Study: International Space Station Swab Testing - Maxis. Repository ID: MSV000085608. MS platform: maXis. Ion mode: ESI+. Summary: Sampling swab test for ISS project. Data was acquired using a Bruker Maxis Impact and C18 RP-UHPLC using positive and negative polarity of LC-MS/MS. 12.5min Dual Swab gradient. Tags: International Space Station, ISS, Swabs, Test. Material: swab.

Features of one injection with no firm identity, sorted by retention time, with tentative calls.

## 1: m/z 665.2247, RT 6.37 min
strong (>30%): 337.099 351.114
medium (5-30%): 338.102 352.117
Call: Tentative formulas, best first: C35H37O13+, score 0.13; C28H41O18+, score 0.12. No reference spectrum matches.

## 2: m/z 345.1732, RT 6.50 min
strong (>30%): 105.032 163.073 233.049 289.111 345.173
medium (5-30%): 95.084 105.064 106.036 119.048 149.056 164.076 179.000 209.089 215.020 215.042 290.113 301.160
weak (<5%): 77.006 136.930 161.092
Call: Mass differences fit C4H8 to 289.111. Small ions: 105.064 C3H9N2O2+. No confident formula. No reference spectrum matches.

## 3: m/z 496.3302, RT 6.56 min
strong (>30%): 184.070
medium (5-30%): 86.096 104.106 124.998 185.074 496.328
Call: Small ions: 104.106 C5H14NO+, 86.096 C5H12N+. Commonly read as 104.106 (choline), though other structures fit. No confident formula. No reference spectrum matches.

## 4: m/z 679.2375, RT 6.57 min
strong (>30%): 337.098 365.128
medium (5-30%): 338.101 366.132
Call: Tentative formulas, best first: C36H39O13+, score 0.17. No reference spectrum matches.

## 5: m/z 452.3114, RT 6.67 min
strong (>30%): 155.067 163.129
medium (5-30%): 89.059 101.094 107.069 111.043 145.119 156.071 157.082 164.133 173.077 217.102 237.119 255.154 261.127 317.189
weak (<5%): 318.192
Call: Small ions: 107.069 C4H11O3+, 89.059 C4H9O2+. Commonly read as 89.059 (polyethylene glycol unit), though other structures fit. No confident formula. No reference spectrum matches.

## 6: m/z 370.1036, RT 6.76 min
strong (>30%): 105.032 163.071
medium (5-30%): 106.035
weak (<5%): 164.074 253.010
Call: Tentative formulas, best first: C16H18F2N3O3S+, score 0.84. Top candidate: [M+H]+ of C16H17F2N3O3S. If C16H18F2N3O3S+: peaks explained: 253.010 C10H6FN2O3S+, 163.071 C6H12FN2S+, 105.032 C2H5N2O3+. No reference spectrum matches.

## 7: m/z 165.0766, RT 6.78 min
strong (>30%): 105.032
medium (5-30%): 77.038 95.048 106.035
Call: Tentative formulas, best first: C7H9N4O+, score 0.82. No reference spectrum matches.

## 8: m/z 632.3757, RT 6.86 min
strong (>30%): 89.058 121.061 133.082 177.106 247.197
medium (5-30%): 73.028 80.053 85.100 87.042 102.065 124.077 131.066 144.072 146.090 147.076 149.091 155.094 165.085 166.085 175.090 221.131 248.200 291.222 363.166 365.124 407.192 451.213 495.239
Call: Small ions: 149.091 C5H13N2O3+, 85.100 C6H13+, 73.028 C3H5O2+. No confident formula. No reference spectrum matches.

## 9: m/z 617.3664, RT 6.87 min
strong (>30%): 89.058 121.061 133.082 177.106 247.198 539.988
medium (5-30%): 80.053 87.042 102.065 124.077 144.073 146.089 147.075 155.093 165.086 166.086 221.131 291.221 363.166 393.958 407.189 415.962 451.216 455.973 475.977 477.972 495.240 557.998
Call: Small ions: 147.075 C5H11N2O3+. No confident formula. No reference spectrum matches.

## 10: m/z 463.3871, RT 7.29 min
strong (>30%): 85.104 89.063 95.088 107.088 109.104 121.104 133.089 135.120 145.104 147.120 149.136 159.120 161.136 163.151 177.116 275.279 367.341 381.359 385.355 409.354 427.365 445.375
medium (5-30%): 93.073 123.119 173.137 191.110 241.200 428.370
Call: Mass differences fit H2O to 445.375, 2 H2O to 427.365, 3 H2O to 409.354. Small ions: 123.119 C9H15+. No confident formula. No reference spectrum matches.

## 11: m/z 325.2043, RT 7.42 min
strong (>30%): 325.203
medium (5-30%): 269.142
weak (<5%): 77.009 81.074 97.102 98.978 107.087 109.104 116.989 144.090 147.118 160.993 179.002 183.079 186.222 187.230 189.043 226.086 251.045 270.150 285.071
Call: Mass differences fit C4H8 to 269.142. Small ions: 107.087 C8H11+, 97.102 C7H13+. No confident formula. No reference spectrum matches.

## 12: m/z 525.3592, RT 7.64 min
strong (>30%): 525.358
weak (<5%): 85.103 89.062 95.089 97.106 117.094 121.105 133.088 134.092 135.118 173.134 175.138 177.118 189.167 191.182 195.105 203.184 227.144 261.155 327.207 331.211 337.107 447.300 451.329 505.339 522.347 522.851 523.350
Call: Small ions: 135.118 C10H15+, 89.062 C4H9O2+, 85.103 C6H13+. Commonly read as 89.062 (polyethylene glycol unit), though other structures fit. No confident formula. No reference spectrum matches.

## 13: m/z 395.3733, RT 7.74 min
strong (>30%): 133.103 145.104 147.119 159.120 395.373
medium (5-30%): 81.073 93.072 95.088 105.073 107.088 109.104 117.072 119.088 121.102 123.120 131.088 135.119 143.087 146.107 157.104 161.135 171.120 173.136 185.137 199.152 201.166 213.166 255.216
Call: Small ions: 135.119 C10H15+, 121.102 C9H13+, 107.088 C8H11+. No confident formula. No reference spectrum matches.

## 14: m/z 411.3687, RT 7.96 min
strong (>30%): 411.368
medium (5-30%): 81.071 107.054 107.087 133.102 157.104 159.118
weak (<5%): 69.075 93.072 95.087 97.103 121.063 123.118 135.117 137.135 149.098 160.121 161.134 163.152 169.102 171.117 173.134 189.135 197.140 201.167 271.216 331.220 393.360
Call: Mass differences fit H2O to 393.360. Small ions: 123.118 C9H15+, 107.087 C8H11+, 97.103 C7H13+, 95.087 C7H11+, 93.072 C7H9+, 81.071 C6H9+. No confident formula. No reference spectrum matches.

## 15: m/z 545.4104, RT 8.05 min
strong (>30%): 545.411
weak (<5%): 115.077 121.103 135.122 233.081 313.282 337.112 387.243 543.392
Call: Small ions: 121.103 C9H13+, 115.077 C6H11O2+. No confident formula. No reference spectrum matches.

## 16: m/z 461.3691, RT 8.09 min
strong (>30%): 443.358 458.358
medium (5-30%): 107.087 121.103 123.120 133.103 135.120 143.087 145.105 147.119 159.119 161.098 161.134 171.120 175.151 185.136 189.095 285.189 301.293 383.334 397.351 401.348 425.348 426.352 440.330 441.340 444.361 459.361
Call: Mass differences fit H2O to 443.358, 2 H2O to 425.348. Small ions: 121.103 C9H13+, 107.087 C8H11+. No confident formula. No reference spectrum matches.

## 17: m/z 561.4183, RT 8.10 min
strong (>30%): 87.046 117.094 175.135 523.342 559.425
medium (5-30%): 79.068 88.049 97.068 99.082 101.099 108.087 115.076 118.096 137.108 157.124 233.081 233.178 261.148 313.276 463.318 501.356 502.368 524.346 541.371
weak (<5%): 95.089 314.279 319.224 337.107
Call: Small ions: 157.124 C9H17O2+, 137.108 C8H13N2+, 87.046 C4H7O2+. No confident formula. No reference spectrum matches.

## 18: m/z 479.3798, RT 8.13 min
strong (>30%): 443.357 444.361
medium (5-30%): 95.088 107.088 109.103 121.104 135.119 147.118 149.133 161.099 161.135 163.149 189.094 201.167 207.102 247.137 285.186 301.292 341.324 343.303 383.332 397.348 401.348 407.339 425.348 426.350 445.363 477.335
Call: Mass differences fit 2 H2O to 443.357, 3 H2O to 425.348. Small ions: 135.119 C10H15+, 109.103 C8H13+, 95.088 C7H11+. No confident formula. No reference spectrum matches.

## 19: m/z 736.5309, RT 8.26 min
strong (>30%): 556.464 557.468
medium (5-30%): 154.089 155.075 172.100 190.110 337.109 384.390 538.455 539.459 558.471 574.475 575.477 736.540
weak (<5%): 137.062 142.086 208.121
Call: Mass differences fit C6H10O5 to 574.475, C6H12O6 to 556.464. Tentative formulas, best first: C42H75NO7P+, score 0.45. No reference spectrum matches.
